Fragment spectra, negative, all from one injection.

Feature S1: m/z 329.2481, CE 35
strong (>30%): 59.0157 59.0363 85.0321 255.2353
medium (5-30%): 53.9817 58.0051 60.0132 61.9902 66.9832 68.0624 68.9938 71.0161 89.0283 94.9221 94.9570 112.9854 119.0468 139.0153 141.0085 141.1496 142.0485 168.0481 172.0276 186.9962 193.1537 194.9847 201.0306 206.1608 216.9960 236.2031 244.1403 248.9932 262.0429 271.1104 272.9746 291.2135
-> Ion formula probably C22H33O2-. Much of the strong signal is not assigned to this ion. Retention 3.1 min.

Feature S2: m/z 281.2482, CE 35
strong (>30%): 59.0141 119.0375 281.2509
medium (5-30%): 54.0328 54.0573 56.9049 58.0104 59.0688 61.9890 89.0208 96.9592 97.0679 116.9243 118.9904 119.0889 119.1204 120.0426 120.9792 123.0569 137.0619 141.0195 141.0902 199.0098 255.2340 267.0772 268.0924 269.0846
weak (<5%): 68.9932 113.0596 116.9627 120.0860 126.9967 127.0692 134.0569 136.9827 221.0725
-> Low-mass fragments fit 59.0141 C2H3O2-. Retention 3.2 min.

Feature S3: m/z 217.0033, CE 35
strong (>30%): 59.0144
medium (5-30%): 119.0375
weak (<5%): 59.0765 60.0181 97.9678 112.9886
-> Low-mass fragments fit 59.0144 C2H3O2-. Tentative formulas, best first: C4H11O6P2-, score 0.34. Retention 3.2 min.

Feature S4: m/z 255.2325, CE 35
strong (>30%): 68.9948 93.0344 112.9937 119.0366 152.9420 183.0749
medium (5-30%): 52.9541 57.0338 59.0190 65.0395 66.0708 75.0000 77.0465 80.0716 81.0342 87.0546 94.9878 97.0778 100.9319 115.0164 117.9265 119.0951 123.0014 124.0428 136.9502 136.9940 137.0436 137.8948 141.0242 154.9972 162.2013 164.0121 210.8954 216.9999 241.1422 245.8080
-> No annotation. Retention 3.3 min.

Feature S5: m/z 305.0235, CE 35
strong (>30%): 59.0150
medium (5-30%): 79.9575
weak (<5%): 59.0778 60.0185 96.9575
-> Likely salt cluster ion: C8H12O8Na3-. Retention 3.4 min.

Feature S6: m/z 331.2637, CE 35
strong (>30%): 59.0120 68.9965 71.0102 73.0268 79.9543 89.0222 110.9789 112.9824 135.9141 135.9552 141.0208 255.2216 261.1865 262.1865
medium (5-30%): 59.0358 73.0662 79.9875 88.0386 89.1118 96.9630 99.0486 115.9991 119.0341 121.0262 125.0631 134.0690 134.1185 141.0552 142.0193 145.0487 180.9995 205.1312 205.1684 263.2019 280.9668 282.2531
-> Ion formula probably C22H35O2-. Much of the strong signal is not assigned to this ion. Retention 3.4 min.

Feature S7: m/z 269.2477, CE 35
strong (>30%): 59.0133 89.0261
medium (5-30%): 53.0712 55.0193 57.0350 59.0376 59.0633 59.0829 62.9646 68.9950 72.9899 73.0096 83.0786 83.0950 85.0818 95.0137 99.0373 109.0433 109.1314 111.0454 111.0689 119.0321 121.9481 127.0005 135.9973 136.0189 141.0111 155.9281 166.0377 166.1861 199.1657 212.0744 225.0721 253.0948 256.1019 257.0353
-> Low-mass fragments fit 59.0133 C2H3O2-, 57.0350 C3H5O-, 55.0193 C3H3O-. Retention 3.5 min.

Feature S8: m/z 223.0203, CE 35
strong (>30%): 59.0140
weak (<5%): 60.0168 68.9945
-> Tentative formulas, best first: C7H12O4PS-, score 0.28. Retention 3.5 min.

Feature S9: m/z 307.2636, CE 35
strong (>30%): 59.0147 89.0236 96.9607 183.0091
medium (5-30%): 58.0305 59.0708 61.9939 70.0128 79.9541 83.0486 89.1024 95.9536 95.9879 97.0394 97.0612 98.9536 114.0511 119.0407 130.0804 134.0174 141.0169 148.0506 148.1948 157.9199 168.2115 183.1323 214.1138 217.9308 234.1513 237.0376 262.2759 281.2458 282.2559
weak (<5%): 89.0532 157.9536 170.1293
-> Ion formula probably C20H35O2-. Much of the strong signal is not assigned to this ion. Retention 3.5 min.

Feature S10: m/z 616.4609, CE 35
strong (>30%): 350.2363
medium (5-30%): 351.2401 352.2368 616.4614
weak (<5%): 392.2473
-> Ion formula probably C34H66NO6S-. Class: Fatty Acyls. Retention 3.6 min.
Fragment ions: 350.2363 = C17H36NO4S-; 392.2473 = C19H38NO5S-; 616.4614 = precursor
Possible structures for C34H67NO6S [M-H]- (probability): CC(C)CCCCCCCC=CCCC(O)CC(=O)NC(CS(=O)(=O)O)C(O)CCCCCCCCCCCC(C)C 13%; none of these 87%

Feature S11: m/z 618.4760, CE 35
strong (>30%): 618.4769
medium (5-30%): 350.2365 351.2372 392.2449
weak (<5%): 59.0126 79.9579 80.9653 217.0038 333.2075 350.3838 352.2358 353.2348 375.0000 393.2523
-> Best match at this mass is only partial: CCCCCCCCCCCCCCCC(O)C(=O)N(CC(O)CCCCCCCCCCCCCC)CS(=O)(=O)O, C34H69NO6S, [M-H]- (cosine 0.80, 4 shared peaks). Retention 3.6 min.

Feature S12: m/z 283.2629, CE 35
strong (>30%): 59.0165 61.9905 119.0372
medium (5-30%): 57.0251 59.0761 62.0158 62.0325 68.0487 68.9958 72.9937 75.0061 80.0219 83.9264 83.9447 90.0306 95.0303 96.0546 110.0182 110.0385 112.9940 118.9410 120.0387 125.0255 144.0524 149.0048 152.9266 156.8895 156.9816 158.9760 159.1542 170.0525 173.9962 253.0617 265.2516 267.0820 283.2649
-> Precursor loses H2O to 265.2516. Low-mass fragments fit 72.9937 C2HO3-. Retention 3.7 min.

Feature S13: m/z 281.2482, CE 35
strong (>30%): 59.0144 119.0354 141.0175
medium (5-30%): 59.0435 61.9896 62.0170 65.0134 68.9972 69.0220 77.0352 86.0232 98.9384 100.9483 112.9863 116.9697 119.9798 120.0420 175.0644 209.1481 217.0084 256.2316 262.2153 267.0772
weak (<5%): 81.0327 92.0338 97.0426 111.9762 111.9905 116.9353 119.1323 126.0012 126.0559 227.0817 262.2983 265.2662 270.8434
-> Ion formula probably C18H33O2-. A better scan would help confirm this. Much of the strong signal is not assigned to this ion. Retention 3.8 min.

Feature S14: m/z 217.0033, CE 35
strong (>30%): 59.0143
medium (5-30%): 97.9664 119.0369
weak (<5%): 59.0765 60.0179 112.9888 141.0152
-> Tentative formulas, best first: C5H5N4O4S-, score 0.51. Top candidate: [M-H]- of C5H6N4O4S. If C5H5N4O4S-: main product ions: 119.0369 C5H3N4-, 59.0143 C2H3O2-. Retention 3.8 min.

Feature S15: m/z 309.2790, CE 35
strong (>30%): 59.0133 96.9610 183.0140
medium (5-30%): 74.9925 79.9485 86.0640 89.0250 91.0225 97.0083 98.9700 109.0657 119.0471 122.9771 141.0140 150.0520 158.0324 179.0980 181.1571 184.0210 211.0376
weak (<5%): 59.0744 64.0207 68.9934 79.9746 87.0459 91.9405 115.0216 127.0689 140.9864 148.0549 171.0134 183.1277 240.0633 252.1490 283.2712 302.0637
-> Low-mass fragments fit 109.0657 C7H9O-, 89.0250 C3H5O3-, 59.0133 C2H3O2-. Retention 3.9 min.

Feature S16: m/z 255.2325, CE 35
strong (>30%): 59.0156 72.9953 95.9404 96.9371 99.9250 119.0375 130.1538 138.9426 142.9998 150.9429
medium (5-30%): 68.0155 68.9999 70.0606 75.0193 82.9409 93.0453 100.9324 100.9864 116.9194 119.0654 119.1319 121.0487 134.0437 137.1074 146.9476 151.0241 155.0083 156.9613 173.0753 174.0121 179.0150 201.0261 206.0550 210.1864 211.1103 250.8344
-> Ion formula probably C16H31O2-. Much of the strong signal is not assigned to this ion. Retention 3.9 min.

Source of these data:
Acquired on: Agilent 6530 QTOF
Run details: run type: pooled QC; method: lipidomics, negative mode, reversed phase C18, Agilent 6530 QTOF; chromatography: Reversed phase; Agilent ZORBAX Eclipse Plus C18 (50 x 2.1mm,1.8um); material: Blood (serum); sample source: Serum
Data set: A multi-omic census reveals obesity-associated microRNA miR-let-7 as novel instigator of adipose mitochondrial dysfunction and of intergenerational metabolic decline.
